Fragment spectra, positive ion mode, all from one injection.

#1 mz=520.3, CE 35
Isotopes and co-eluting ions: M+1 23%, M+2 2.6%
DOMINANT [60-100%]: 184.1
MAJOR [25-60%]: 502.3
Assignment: A weak lead: LPC 18:2, C26H50NO7P, [M+H]+. This scan alone may not settle the call. Estimated probability 0.67. RT 38.9 min.

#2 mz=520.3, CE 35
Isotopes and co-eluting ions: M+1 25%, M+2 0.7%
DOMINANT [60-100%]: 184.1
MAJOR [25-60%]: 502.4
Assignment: Ion formula probably C26H51NO7P+. This scan alone may not settle the call. Estimated probability 0.70. RT 38.8 min.

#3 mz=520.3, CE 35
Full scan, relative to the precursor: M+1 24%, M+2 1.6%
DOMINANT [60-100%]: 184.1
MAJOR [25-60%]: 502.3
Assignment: A weak lead: LPC 18:2, C26H50NO7P, [M+H]+. This scan alone may not settle the call. Estimated probability 0.65. RT 38.7 min.

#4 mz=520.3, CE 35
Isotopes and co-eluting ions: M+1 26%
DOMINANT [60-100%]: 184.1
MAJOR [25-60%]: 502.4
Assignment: Ion formula probably C26H51NO7P+. This scan alone may not settle the call. RT 38.9 min.

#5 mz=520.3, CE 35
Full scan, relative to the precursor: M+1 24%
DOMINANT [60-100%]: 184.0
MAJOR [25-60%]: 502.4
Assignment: Likely formula C26H50NO7P ([M+H]+, ion C26H51NO7P+). This scan alone may not settle the call. Estimated probability 0.73. RT 38.7 min.

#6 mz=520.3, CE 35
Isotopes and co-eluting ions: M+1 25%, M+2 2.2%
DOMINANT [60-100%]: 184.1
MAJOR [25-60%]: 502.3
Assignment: Ion formula probably C26H51NO7P+. This scan alone may not settle the call. RT 38.8 min.

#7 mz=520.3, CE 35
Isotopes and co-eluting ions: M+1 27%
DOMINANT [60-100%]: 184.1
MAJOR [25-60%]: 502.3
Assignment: Likely formula C26H50NO7P ([M+H]+, ion C26H51NO7P+). Class: Glycerophospholipids. This scan alone may not settle the call. Estimated probability 0.73. RT 39.0 min.

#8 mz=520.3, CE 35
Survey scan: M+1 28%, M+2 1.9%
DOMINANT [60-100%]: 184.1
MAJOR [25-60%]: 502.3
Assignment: Ion formula probably C26H51NO7P+. This scan alone may not settle the call. Estimated probability 0.69. RT 38.8 min.

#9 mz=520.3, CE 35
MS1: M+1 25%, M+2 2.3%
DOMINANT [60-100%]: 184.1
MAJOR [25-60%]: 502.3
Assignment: Ion formula probably C26H51NO7P+. This scan alone may not settle the call. RT 38.9 min.

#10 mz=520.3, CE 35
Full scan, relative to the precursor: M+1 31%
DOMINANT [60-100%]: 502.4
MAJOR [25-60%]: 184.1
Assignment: Ion formula probably C26H51NO7P+. This scan alone may not settle the call. RT 39.5 min.

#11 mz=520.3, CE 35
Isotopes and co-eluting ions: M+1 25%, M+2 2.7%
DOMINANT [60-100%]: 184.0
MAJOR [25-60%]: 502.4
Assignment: Ion formula probably C26H51NO7P+. This scan alone may not settle the call. Estimated probability 0.80. RT 38.7 min.

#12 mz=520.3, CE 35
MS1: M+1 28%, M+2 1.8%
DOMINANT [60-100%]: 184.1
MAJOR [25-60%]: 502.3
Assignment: Likely formula C26H50NO7P ([M+H]+, ion C26H51NO7P+). Class: Glycerophospholipids. This scan alone may not settle the call. Estimated probability 0.73. RT 38.9 min.

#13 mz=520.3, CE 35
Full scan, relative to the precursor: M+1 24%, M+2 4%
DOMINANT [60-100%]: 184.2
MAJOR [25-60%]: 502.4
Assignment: Ion formula probably C26H51NO7P+. This scan alone may not settle the call. RT 38.8 min.

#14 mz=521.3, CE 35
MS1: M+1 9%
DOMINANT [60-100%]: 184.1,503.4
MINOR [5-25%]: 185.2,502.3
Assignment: A weak lead: LPC 18:2, C26H50NO7P, [M+H]+. What was isolated is the M+1 isotope of that ion. Estimated probability 0.65. RT 38.8 min.

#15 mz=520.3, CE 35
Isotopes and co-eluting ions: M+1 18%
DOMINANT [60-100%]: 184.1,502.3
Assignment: A weak lead: LPC 18:2, C26H50NO7P, [M+H]+. This scan alone may not settle the call. Estimated probability 0.67. RT 39.0 min.

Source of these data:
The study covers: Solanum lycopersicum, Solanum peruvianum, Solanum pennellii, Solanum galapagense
Acquired on: LTQ-FT (Thermo Fisher Scientific)
This injection: tissue: fruit; organism: Solanum peruvianum; cultivar: LA3858
Project: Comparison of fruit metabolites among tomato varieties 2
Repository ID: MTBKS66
